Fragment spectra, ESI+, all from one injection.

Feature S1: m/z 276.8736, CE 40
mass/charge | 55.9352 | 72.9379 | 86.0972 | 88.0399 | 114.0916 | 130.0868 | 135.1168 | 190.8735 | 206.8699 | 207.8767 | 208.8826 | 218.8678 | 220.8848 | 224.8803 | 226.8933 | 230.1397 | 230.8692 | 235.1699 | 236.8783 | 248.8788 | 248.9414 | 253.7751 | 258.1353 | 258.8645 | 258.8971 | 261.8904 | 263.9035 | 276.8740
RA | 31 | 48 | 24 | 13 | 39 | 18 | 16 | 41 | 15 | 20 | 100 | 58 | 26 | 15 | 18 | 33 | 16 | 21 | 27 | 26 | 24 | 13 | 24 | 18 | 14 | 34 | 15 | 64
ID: Likely inorganic or metal-containing ion. The spectrum may be mixed. Elutes at 265 s.

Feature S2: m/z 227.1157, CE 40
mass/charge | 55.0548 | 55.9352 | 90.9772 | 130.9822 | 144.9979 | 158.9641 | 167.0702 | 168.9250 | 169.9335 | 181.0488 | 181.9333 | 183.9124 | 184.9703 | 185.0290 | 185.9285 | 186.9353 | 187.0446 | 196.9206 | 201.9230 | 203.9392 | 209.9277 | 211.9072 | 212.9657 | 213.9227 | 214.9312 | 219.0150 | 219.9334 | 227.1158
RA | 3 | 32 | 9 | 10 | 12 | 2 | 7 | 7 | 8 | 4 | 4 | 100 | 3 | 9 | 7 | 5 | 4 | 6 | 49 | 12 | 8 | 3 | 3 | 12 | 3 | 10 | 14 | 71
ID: Ion formula C12H16N2NaO+; adduct and structure open. This ion alone may not settle the call. Some main peaks are unassigned, so the spectrum may be mixed. Elutes at 266 s.

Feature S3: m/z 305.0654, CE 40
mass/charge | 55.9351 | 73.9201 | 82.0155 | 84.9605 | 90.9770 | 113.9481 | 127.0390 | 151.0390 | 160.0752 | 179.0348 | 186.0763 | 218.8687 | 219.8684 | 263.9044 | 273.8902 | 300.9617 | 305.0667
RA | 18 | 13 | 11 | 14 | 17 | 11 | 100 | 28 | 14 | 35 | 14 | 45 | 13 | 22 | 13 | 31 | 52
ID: Best ion formula, uncertain: C15H13O7+. The spectrum may be mixed. Elutes at 266 s.

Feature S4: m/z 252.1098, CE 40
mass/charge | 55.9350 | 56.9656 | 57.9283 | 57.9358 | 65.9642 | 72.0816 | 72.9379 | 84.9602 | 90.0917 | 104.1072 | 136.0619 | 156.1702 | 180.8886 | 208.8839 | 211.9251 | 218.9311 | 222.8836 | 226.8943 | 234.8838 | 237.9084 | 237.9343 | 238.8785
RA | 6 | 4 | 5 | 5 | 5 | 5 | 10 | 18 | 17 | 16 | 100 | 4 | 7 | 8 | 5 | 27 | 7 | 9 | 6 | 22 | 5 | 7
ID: Ion formula C10H14N5O3+; adduct and structure open. This scan alone may not settle the call. The spectrum may be mixed. Elutes at 266 s.

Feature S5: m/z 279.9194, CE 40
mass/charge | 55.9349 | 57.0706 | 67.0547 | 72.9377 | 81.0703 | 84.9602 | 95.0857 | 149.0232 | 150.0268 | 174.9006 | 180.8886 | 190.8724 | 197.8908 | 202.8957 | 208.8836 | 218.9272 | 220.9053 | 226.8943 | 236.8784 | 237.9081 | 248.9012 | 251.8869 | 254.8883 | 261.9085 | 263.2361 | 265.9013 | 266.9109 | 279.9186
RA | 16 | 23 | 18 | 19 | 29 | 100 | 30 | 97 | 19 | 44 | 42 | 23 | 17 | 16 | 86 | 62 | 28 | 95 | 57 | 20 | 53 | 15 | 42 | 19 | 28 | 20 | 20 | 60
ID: Low-mass fragments fit 67.0547 C5H7+, 57.0706 C4H9+. The spectrum may be mixed. Elutes at 266 s.

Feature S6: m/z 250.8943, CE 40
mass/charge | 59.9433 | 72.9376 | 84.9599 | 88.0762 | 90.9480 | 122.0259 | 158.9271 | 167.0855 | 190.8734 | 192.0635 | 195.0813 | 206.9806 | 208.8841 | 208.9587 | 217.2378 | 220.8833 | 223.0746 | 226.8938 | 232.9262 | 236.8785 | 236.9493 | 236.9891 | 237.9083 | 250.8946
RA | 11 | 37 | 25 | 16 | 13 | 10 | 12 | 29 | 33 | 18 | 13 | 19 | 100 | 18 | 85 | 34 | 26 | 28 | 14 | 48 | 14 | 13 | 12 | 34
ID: Likely inorganic or metal-containing ion. The spectrum may be mixed. Elutes at 266 s.

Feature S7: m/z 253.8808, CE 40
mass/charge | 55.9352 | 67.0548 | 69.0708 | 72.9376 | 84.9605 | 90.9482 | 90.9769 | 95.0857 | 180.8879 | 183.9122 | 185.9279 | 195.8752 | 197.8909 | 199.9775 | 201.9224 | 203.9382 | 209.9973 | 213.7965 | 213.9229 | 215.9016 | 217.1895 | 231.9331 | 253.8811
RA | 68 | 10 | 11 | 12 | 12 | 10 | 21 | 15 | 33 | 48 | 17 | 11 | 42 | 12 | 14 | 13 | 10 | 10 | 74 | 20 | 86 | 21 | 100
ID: Likely inorganic or metal-containing ion. The spectrum may be mixed. Elutes at 267 s.

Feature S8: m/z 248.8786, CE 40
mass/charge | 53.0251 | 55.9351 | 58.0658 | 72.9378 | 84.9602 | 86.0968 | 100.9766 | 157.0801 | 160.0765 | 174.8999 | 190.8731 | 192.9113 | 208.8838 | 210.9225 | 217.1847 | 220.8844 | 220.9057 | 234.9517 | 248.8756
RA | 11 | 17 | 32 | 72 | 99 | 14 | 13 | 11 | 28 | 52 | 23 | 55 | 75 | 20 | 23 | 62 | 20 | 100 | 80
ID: Likely inorganic or metal-containing ion. The spectrum may be mixed. Elutes at 267 s.

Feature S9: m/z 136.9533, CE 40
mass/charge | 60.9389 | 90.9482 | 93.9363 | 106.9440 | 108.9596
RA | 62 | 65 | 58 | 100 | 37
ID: Likely inorganic or metal-containing ion. Elutes at 267 s.

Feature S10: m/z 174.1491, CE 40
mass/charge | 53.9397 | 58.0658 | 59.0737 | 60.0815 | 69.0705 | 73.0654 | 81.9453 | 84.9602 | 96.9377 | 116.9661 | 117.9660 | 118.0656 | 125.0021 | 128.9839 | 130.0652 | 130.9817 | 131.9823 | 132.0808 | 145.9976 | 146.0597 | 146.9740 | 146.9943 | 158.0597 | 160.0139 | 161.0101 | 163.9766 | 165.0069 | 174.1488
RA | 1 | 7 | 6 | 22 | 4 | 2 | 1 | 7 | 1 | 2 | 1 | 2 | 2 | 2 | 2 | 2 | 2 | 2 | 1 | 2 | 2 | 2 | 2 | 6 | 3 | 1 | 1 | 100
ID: C9H20NO2+; most likely C9H19NO2 as [M+H]+. No structure assigned. Elutes at 267 s.
Peak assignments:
58.0658: C3H8N+
60.0815: C3H10N+
69.0705: C5H9+
73.0654: C4H9O+
174.1488: C9H20NO2+ (precursor)

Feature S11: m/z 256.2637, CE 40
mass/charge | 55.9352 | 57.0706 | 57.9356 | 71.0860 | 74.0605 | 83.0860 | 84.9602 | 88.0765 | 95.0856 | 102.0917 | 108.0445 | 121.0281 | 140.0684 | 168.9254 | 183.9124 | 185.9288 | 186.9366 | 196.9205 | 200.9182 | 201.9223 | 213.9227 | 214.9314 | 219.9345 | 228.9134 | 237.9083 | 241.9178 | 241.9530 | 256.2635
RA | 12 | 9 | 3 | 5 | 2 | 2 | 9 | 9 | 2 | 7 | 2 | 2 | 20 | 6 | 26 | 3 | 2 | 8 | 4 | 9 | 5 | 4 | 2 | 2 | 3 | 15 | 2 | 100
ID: C16H34NO+; most likely C16H33NO as [M+H]+. No structure assigned. The spectrum may be mixed. Elutes at 267 s.

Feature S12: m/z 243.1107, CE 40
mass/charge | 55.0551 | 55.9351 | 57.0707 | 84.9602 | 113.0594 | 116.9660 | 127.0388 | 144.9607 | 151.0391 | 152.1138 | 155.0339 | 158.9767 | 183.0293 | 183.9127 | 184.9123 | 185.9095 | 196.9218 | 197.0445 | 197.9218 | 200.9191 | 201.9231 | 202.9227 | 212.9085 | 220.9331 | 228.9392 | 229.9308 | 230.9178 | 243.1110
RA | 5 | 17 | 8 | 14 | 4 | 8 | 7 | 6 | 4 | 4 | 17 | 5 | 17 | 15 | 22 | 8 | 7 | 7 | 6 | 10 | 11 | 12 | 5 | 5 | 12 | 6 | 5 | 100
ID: Ion formula C12H16N2NaO2+; adduct and structure open. This ion alone may not settle the call. The spectrum may be mixed. Elutes at 267 s.

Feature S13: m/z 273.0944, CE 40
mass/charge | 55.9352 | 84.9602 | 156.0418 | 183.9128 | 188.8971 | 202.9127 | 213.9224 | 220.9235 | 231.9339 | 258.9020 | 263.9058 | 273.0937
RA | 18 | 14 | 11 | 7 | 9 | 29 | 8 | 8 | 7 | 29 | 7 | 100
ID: Likely inorganic or metal-containing ion. Elutes at 267 s.

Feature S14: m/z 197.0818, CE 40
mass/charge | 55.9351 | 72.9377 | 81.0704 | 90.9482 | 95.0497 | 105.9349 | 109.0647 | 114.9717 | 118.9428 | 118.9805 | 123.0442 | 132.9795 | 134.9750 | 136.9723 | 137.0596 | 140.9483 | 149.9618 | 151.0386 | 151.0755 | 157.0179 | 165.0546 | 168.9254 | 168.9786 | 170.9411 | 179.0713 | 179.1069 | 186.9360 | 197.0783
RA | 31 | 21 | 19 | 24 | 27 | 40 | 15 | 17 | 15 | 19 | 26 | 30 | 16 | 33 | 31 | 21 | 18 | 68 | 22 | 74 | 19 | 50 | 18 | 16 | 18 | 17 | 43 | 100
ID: Low-mass fragments fit 95.0497 C6H7O+, 81.0704 C6H9+. The spectrum may be mixed. Elutes at 267 s.

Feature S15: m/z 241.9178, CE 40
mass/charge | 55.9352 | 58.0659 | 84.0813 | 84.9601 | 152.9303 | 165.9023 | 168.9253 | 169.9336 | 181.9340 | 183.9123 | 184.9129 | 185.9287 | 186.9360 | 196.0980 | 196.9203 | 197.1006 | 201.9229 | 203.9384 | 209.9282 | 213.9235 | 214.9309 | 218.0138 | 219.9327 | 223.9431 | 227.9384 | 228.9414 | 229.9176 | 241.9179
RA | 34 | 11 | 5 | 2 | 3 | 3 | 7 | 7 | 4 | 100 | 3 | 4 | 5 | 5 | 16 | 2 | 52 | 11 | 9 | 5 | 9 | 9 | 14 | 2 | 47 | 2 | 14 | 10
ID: Likely inorganic or metal-containing ion. The spectrum may be mixed. Elutes at 267 s.

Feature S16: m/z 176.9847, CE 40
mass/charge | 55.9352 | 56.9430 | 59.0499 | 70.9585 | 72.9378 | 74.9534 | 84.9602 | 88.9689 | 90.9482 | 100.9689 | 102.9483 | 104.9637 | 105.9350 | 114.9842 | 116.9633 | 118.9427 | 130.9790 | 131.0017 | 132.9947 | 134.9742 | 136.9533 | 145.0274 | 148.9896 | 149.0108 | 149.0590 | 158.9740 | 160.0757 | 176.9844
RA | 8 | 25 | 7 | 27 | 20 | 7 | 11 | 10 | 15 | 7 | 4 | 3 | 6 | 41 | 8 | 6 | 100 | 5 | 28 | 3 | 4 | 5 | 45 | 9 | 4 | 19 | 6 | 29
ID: Likely inorganic or metal-containing ion. Elutes at 267 s.

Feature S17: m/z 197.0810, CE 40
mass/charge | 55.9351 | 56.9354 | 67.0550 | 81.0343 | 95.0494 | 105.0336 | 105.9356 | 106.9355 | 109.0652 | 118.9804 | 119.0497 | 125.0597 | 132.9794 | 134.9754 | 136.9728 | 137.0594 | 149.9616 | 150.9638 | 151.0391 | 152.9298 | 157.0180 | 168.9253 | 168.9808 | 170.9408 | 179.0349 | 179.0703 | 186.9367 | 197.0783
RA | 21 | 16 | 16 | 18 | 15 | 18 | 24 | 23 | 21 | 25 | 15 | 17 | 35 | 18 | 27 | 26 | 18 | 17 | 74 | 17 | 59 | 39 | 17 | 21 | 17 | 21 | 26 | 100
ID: Precursor loses C2H6O to 151.0391, C2H4O2 to 137.0594. Low-mass fragments fit 109.0652 C7H9O+, 95.0494 C6H7O+, 81.0343 C5H5O+, 67.0550 C5H7+. The spectrum may be mixed. Elutes at 268 s.

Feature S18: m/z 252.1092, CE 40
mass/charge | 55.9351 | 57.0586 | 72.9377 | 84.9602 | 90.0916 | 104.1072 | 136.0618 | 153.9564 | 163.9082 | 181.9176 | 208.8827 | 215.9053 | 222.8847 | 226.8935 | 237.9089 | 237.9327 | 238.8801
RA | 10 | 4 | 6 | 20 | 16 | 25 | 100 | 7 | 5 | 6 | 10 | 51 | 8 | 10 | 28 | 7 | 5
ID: Ion formula C10H14N5O3+; adduct and structure open. This scan alone may not settle the call. The spectrum may be mixed. Elutes at 268 s.

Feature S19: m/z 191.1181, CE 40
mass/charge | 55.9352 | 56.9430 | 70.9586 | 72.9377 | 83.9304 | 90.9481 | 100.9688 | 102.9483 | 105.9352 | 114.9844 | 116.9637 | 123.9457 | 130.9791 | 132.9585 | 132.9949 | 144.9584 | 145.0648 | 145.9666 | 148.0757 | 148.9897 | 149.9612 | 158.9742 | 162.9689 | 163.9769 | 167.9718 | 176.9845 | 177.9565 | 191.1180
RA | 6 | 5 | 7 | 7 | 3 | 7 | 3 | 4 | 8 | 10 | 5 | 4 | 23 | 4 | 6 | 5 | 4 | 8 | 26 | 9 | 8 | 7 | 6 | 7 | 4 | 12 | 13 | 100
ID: Likely inorganic or metal-containing ion. The spectrum may be mixed. Elutes at 268 s.

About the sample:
Organism or sample type: Triticum aestivum
Instrument: Thermo Q Exactive HF-X Orbitrap
Material: grain
Extract: 80% methanol
Strain: Zhengmai 7698
Method: positive polarity, C18
Sample metadata: cultivar: ZM7698; chromatography: Reversed phase; Thermo Hypersil GOLD C18 (100 x 2.1mm, 1.9um)
Title: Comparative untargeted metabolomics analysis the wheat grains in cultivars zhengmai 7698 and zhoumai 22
